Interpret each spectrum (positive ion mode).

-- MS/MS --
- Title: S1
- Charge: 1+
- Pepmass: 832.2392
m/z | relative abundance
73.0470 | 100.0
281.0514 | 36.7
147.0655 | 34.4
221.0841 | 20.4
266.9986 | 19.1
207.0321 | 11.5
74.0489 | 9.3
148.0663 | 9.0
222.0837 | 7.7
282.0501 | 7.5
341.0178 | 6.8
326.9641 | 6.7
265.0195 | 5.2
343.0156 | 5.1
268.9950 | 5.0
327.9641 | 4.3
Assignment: Reads as siloxane background ion. (p = 0.95). Retention 866 s.

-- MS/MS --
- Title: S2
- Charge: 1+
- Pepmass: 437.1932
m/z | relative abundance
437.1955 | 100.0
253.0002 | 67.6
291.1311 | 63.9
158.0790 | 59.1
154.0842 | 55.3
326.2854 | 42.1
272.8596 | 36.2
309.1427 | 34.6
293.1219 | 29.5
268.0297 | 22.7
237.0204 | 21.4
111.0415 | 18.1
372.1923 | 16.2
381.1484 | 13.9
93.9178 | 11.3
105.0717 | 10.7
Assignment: Tentative composition C24H30NaO6+. A better scan would help confirm this. Much of the strong signal is not assigned to this ion. Retention 867 s.

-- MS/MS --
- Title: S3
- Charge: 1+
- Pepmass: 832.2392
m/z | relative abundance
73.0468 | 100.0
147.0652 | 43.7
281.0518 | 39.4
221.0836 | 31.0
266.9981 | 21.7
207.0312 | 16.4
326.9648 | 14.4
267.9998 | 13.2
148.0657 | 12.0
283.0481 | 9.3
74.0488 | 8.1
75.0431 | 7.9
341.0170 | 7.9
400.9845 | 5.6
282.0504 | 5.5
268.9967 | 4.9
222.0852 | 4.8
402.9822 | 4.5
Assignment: Reads as siloxane background ion. (p = 0.95). Retention 867 s.

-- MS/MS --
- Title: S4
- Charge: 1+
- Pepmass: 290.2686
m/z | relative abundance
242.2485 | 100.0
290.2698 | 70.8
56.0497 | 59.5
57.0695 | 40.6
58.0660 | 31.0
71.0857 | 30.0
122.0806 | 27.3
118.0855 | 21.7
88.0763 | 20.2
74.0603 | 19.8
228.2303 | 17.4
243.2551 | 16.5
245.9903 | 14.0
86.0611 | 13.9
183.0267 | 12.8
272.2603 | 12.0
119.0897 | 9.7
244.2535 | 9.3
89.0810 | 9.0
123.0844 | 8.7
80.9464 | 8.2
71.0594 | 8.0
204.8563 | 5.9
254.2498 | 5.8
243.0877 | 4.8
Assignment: [M+H]+ of C16H35NO3; a weak lead is N,N-bis(2-hydroxyethyl)dodecan-1-amine oxide, CCCCCCCCCCCC[N+]([O-])(CCO)CCO or something close to it. Class: Organonitrogen compounds. (p = 0.51). Retention 868 s.
Peak formulas, by exact mass: 56.0497 = C3H6N+; 57.0695 = C4H9+; 58.0660 = C3H8N+; 71.0857 = C5H11+; 74.0603 = C3H8NO+; 88.0763 = C4H10NO+; 118.0855 = C5H12NO2+ loss of C11H24O; 122.0806 = C4H12NO3+ loss of C12H24; 242.2485 = C15H32NO+ loss of CH4O2; 290.2698 = C16H36NO3+ precursor
Ranked candidates for C16H35NO3 [M+H]+: N,N-bis(2-hydroxyethyl)dodecan-1-amine oxide, CCCCCCCCCCCC[N+]([O-])(CCO)CCO, p=43%; not listed, p=57%

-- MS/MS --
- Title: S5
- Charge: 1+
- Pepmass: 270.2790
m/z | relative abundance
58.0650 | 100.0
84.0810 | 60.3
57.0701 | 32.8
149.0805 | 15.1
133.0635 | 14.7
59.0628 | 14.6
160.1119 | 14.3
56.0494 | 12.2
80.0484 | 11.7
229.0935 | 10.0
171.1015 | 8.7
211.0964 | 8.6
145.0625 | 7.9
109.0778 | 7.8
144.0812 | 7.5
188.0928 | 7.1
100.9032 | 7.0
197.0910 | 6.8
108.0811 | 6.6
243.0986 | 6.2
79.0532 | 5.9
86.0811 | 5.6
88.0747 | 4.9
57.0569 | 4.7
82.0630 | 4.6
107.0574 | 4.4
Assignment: Likely formula C17H35NO ([M+H]+, ion C17H36NO+). (p = 0.71). Retention 868 s.
Peak formulas, by exact mass: 56.0494 = C3H6N+; 57.0701 = C4H9+; 58.0650 = C3H8N+; 79.0532 = C6H7+ loss of C11H29NO; 84.0810 = C5H10N+ loss of C12H26O; 88.0747 = C4H10NO+ loss of C13H26

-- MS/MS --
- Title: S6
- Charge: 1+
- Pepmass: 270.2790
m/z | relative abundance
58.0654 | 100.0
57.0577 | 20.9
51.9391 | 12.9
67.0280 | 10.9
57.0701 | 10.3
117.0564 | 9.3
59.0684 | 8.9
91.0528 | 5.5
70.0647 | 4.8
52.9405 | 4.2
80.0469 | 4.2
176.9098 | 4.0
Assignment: Likely formula C17H36NO ([M]+, ion C17H36NO+). A better scan would help confirm this. (p = 0.83). Retention 868 s.
Peak formulas, by exact mass: 57.0701 = C4H9+; 58.0654 = C3H8N+; 70.0647 = C4H8N+
Ranked candidates for C17H36NO [M]+: dodecyl-[(E)-3-hydroxyprop-1-enyl]-dimethylazanium, CCCCCCCCCCCC[N+](C)(C)C=CCO, p=24%; dodecyl-dimethyl-(oxiran-2-ylmethyl)azanium, CCCCCCCCCCCC[N+](C)(C)CC1CO1, p=9%; dodecyl-dimethyl-(2-oxopropyl)azanium, CCCCCCCCCCCC[N+](C)(C)CC(C)=O, p=3%; not listed, p=64%

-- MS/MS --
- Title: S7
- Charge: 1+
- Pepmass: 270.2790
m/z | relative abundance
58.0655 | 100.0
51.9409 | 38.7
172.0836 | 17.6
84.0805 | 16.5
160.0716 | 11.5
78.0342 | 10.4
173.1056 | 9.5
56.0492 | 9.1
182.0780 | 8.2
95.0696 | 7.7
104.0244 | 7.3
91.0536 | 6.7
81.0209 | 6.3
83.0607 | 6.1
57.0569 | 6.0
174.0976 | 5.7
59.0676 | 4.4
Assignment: Tentative composition C17H36NO+. (p = 0.55). Retention 869 s.
Peak formulas, by exact mass: 56.0492 = C3H6N+; 58.0655 = C3H8N+; 84.0805 = C5H10N+ loss of C12H26O

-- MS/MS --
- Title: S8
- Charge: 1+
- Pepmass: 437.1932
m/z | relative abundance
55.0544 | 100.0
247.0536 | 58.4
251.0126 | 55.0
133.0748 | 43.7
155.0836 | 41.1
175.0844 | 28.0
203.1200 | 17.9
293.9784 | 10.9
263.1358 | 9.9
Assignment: Tentative composition C24H30NaO6+. A better scan would help confirm this. Much of the strong signal is not assigned to this ion. Retention 869 s.

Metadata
Sample origin: Tunicata
Acquired on: 6545 Q-TOF LC/MS
Preparation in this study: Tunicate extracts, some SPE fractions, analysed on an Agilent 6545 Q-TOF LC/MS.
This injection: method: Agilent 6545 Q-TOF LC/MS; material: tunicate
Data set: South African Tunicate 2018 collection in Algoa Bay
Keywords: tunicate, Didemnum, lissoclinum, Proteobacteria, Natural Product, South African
